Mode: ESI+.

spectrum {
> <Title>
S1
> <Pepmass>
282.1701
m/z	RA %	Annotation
84.0802	2	C5H10N+
110.0595	4	C6H8NO+
134.0959	3	C9H12N+
136.0611	2	C4H10NO4+
137.0644	2
190.0855	2
190.1219	2	C12H16NO+
208.1323	4	C12H18NO2+
214.1065	2	C10H16NO4+
218.0800	3
222.1114	2	C12H16NO3+
222.1478	4	C13H20NO2+
236.0907	3
236.1270	2	C13H18NO3+
236.1637	2	C14H22NO2+
246.1112	3
246.1308	6
264.0854	5
264.1218	7
264.1407	4
264.1582	7	C15H22NO3+
282.1689	100	C15H24NO4+ precursor
}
Composition C15H24NO4+; not identified further. Confidence 0.98. Elutes at 137 s.

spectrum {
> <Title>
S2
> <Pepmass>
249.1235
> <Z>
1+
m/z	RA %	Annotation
58.0649	20	C3H8N+
130.0859	21	C6H12NO2+
162.0910	29	C10H12NO+
162.1273	20	C11H16N+
176.0700	24	C10H10NO2+
176.1065	29	C11H14NO+
186.0907	19	C12H12NO+
190.0857	47	C11H12NO2+
190.1053	36
190.1222	24	C12H16NO+
204.1013	65	C12H14NO2+
204.1207	36
204.1378	82
206.1170	32	C12H16NO2+
218.0807	22	C12H12NO3+
218.1031	62
222.1120	35	C12H16NO3+
232.0599	22
232.0961	97	C13H14NO3+
232.1162	54
232.1326	100
232.1690	19
}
C13H17N2O3+; most likely C13H16N2O3 as [M+H]+. No structure assigned. A better scan would help confirm this. Confidence 0.70. Elutes at 138 s.

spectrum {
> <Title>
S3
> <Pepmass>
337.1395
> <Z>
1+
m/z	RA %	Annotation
173.0960	3	C12H13O+
201.0910	3	C13H13O2+
217.0858	4	C13H13O3+
245.0804	3	C14H13O4+
259.1081	4	C14H15N2O3+
273.0752	3	C15H13O5+
273.1239	4
274.1077	3	C15H16NO4+
275.1392	4	C15H19N2O3+
277.1190	6
287.1027	5	C15H15N2O4+
291.0992	3
291.1345	8
292.1179	3	C15H18NO5+
293.1497	5	C15H21N2O4+
301.1186	6	C16H17N2O4+
305.1133	6	C15H17N2O5+
319.0932	7
319.1292	28
319.1659	5
320.1130	8	C16H18NO6+
337.1401	100	C16H21N2O6+ precursor
}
Tentative composition C16H21N2O6+. Confidence 0.85. Elutes at 153 s.

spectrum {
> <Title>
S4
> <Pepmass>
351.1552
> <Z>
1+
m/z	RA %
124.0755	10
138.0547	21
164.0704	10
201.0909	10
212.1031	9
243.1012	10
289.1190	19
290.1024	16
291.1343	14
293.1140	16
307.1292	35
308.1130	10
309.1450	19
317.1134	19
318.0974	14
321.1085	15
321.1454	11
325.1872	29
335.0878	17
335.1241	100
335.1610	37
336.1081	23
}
Composition C17H23N2O6+; not identified further. A better scan would help confirm this. Elutes at 153 s.

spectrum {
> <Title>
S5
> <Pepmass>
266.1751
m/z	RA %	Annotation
84.0440	2	C4H6NO+
91.0538	2	C7H7+
111.0436	4	C6H7O2+
124.0753	4	C7H10NO+
127.0385	5	C6H7O3+
150.0908	2	C9H12NO+
176.1063	2	C11H14NO+
188.0701	1
202.0857	2
204.1013	2	C12H14NO2+
206.0805	2
206.1170	2	C12H16NO2+
207.1123	2
220.0961	4
220.1327	3	C13H18NO2+
230.0803	1
234.1119	1
248.0911	8
248.1274	6
248.1639	4	C15H22NO2+
249.1227	2
266.1743	100	C15H24NO3+ precursor
}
C15H24NO3+; most likely C15H23NO3 as [M+H]+. No structure assigned. Confidence 0.74. Elutes at 133 s.

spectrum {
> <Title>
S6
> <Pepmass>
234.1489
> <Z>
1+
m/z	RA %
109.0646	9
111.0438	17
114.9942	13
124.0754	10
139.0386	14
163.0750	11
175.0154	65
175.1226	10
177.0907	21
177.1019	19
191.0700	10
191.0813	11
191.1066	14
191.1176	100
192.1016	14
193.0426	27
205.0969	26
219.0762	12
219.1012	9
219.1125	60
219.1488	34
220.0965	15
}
Precursor loses C3H6 to 192.1016. Low-mass fragments fit 124.0754 C7H10NO+, 111.0438 C6H7O2+, 109.0646 C7H9O+. Elutes at 138 s.

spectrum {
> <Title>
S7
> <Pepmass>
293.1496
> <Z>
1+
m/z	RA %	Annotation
70.0648	12	C4H8N+
124.0755	12	C7H10NO+
162.0913	12	C10H12NO+
165.1132	15
189.0906	14	C12H13O2+
205.0970	18	C11H13N2O2+
215.0812	22	C12H11N2O2+
219.1123	13	C12H15N2O2+
231.1127	19	C13H15N2O2+
232.0963	13	C13H14NO3+
233.0919	23	C12H13N2O3+
235.0597	27
235.1075	18	C12H15N2O3+
249.1234	31	C13H17N2O3+
259.0708	13
263.1026	16	C13H15N2O4+
263.1387	19	C14H19N2O3+
277.0698	20
277.0824	16
277.1182	100	C14H17N2O4+
277.1548	27
278.1024	17
}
Tentative composition C15H21N2O4+. A better scan would help confirm this. Confidence 0.77. Elutes at 153 s.

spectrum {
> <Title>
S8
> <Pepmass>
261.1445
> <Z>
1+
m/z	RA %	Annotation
69.0696	6	C5H9+
70.0730	4
83.0488	6	C5H7O+
84.0441	54	C4H6NO+
85.0474	26
86.0961	100	C5H12N+
87.0995	77
102.0547	2
111.0438	3
128.0703	4
130.0497	15	C5H8NO3+
131.0530	11
132.1017	40	C6H14NO2+
133.1050	43
149.1070	5	C9H13N2+
171.1208	7
198.1120	4
199.1156	26
216.1014	3
244.0962	3
244.1335	5
245.1210	19
}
[M+H]+ of C11H20N2O5; probably gamma-Glutamylleucine, CC(C)CC(NC(=O)CCC(N)C(=O)O)C(=O)O or a near isomer. Class: Carboxylic acids and derivatives. Confidence 0.79. Elutes at 145 s.
Candidates for C11H20N2O5 [M+H]+, with the chance of each: gamma-Glutamylleucine, CC(C)CC(NC(=O)CCC(N)C(=O)O)C(=O)O 0.31; Glu-Leu, CC(C)CC(NC(=O)C(N)CCC(=O)O)C(=O)O 0.04; gamma-Glu-Ile, CCC(C)C(NC(=O)CCC(N)C(=O)O)C(=O)O 0.04; other 0.61

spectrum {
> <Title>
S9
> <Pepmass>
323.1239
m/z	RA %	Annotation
166.0973	29
192.0765	11
210.0871	8
231.1129	4	C13H15N2O2+
232.0967	4	C13H14NO3+
233.1282	5	C13H17N2O2+
234.1122	5	C13H16NO3+
259.1079	5	C14H15N2O3+
260.0914	4	C14H14NO4+
261.1233	5	C14H17N2O3+
262.1071	3	C14H16NO4+
263.1026	4	C13H15N2O4+
273.0869	12	C14H13N2O4+
277.1184	13	C14H17N2O4+
278.1023	4	C14H16NO5+
279.1341	4	C14H19N2O4+
287.1026	6	C15H15N2O4+
291.0974	14	C14H15N2O5+
305.1133	28	C15H17N2O5+
305.1499	13
306.0972	7	C15H16NO6+
323.1243	100	C15H19N2O6+ precursor
}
Composition C15H19N2O6+; not identified further. Confidence 0.99. Elutes at 132 s.

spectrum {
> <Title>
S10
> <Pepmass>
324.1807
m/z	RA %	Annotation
120.0803	1	C8H10N+
124.0753	1	C7H10NO+
190.0857	1	C11H12NO2+
192.1377	7	C12H18NO+
218.1172	1	C13H16NO2+
232.0960	1
234.1115	1	C13H16NO3+
260.0912	2
262.1063	1	C14H16NO4+
264.1222	2	C14H18NO4+
274.0896	2
278.1016	3
278.1379	2	C15H20NO4+
279.1334	1
288.1224	1
292.1001	2
306.0963	5
306.1150	2
306.1331	4
306.1695	3	C17H24NO4+
307.1282	2
324.1797	100	C17H26NO5+ precursor
}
C17H26NO5+; most likely C17H25NO5 as [M+H]+. No structure assigned. A better scan would help confirm this. Confidence 0.73. Elutes at 134 s.

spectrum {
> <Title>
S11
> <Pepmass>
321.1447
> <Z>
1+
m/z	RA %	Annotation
124.0753	11	C7H10NO+
177.0543	10	C10H9O3+
189.0908	11	C12H13O2+
217.0857	10	C13H13O3+
231.1131	11	C13H15N2O2+
259.1081	15	C14H15N2O3+
260.0913	12	C14H14NO4+
261.1233	18	C14H17N2O3+
263.1030	13	C13H15N2O4+
273.1229	12	C15H17N2O3+
277.1185	34	C14H17N2O4+
277.1549	19	C15H21N2O3+
278.1023	14	C14H16NO5+
287.1025	17	C15H15N2O4+
287.1393	16
288.0870	11
291.0974	15	C14H15N2O5+
291.1339	21	C15H19N2O4+
305.0775	13
305.1133	100	C15H17N2O5+
305.1496	75
306.0972	25
}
Composition C16H21N2O5+; not identified further. A better scan would help confirm this. Confidence 0.97. Elutes at 138 s.

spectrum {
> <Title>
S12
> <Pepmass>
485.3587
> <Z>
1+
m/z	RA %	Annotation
84.0441	1
84.0804	1
101.0706	1
102.0909	48	C5H12NO+
123.1164	4	C9H15+
128.1066	2	C7H14NO+
184.1691	4	C11H22NO+
228.1340	1
240.0975	2
302.1956	13	C15H28NO5+
368.1558	2
433.0770	1
433.1127	2
449.1161	1
450.1042	2
450.1424	1
451.0862	1
451.1246	1
467.1282	1
467.1659	2
468.1118	1
485.3578	100	C26H49N2O6+ precursor
}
[M+H]+ of C26H48N2O6; a weak lead is CC1(C)CC(OC(=O)CCC(=O)OC2CC(C)(C)N(CCO)C(C)(C)C2)CC(C)(C)N1CCO or something close to it. Confidence 0.51. Elutes at 134 s.
Candidates for C26H48N2O6 [M+H]+, with the chance of each: CC1(C)CC(OC(=O)CCC(=O)OC2CC(C)(C)N(CCO)C(C)(C)C2)CC(C)(C)N1CCO 0.27; CCON1C(C)(C)CC(OC(=O)CCC(=O)OC2CC(C)(C)N(OCC)C(C)(C)C2)CC1(C)C 0.04; other 0.69

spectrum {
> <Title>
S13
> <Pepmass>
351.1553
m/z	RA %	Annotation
168.0653	2	C8H10NO3+
178.0859	3	C10H12NO2+
245.0919	2	C13H13N2O3+
259.1078	3	C14H15N2O3+
287.1028	3	C15H15N2O4+
288.1223	2	C16H18NO4+
289.1182	3	C15H17N2O4+
289.1544	3	C16H21N2O3+
291.0976	5	C14H15N2O5+
291.1338	2	C15H19N2O4+
305.1133	6	C15H17N2O5+
305.1496	4	C16H21N2O4+
307.1285	2	C15H19N2O5+
307.1653	2	C16H23N2O4+
315.0974	3
315.1331	4	C17H19N2O4+
319.1288	4	C16H19N2O5+
323.1242	2
333.1077	15
333.1443	18	C17H21N2O5+
334.0920	3
351.1555	100	C17H23N2O6+ precursor
}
C17H23N2O6+; most likely C17H22N2O6 as [M+H]+. No structure assigned. Confidence 0.75. Elutes at 137 s.

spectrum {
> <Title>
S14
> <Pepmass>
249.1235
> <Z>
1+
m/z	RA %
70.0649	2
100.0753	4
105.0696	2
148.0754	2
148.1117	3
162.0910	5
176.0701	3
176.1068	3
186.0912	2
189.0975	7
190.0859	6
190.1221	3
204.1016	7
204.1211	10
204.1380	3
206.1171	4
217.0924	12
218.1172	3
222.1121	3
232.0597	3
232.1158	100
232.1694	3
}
Tentative composition C13H17N2O3+. Much of the strong signal is not assigned to this ion. Elutes at 154 s.

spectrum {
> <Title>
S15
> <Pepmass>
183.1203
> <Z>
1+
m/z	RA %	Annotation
55.0541	3
67.0540	9	C5H7+
69.0696	5	C5H9+
79.0539	6	C6H7+
81.0696	23	C6H9+
85.0104	5	C4H5S+
87.0260	61	C4H7S+
91.0539	5	C7H7+
93.0696	25	C7H9+
95.0488	5
95.0852	9	C7H11+
99.0260	4
101.0416	20	C5H9S+
107.0852	5	C8H11+
113.0416	6	C6H9S+
113.9634	12
123.0914	4
127.0573	95	C7H11S+
131.9740	3
149.1322	3
165.1384	10
183.1199	100	C11H19S+ precursor
}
Tentative composition C11H19S+. Confidence 0.76. Elutes at 135 s.

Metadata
Acquired on: Orbitrap Fusion Lumos
Material: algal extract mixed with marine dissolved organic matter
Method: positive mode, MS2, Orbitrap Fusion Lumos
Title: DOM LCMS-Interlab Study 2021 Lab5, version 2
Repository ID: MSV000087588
